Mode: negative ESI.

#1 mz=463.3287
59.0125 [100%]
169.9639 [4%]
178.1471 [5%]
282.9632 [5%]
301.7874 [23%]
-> Ion formula probably C24H47O8-. A better scan would help confirm this. RT 375 s. CE 40.

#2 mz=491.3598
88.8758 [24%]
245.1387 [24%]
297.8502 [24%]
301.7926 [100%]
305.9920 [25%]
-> Ion formula probably C26H51O8-. Some main peaks are unassigned, so the spectrum may be mixed. RT 375 s. CE 40.

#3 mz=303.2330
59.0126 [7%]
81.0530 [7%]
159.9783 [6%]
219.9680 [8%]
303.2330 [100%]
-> Ion formula probably C20H31O2-. A better scan would help confirm this. RT 377 s. CE 40.

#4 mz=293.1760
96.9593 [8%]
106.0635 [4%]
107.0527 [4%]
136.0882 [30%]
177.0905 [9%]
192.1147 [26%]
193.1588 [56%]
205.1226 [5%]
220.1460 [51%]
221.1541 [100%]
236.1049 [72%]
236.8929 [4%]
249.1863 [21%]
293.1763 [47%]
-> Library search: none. No formula scored well. Neutral losses: CO2 to 249.1863. RT 377 s. CE 40.

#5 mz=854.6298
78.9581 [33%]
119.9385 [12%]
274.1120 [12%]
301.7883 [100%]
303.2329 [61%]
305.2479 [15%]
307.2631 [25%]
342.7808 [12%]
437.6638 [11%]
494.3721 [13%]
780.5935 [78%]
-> The ion is C48H89NO9P-. RT 377 s. CE 40.

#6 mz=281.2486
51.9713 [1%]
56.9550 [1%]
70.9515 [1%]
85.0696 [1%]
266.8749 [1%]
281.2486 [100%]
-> Ion formula probably C18H33O2-. A better scan would help confirm this. RT 378 s. CE 40.

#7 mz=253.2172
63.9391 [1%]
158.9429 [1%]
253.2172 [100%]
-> Ion formula probably C16H29O2-. A better scan would help confirm this. RT 378 s. CE 40.

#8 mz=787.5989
78.9581 [25%] "O3P-"
128.8428 [11%]
154.9866 [12%]
237.7442 [10%]
255.2332 [21%] "C16H31O2-"
281.2488 [100%] "C18H33O2-"
301.8042 [43%]
304.7316 [12%]
331.9151 [13%]
351.3991 [11%] "C25H51-"
730.5747 [87%] "C41H81NO7P- (loss of C2H3NO)"
-> Tentatively the lipid SM 36:2;O2 (C41H81N2O6P, [M+CH3COO]-). RT 378 s. CE 40.

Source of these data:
Organism: Homo sapiens; Rickettsia parkeri
MS platform: Thermo Q Exactive HF hybrid Orbitrap
Study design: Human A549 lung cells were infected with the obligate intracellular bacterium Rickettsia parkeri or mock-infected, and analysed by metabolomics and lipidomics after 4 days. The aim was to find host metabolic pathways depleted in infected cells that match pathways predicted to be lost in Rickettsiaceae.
Preparation in this study: Cells washed in PBS, scraped, extracted in ice-cold methanol with internal lipid standards; HILIC metabolomics and lipidomics on Q Exactive HF, positive and negative mode separately, full MS-ddMS2.
Sample metadata: time: 4 days; strain: A549; material: A549 cells; treatment: Rickettsia parkeri infection
Dataset: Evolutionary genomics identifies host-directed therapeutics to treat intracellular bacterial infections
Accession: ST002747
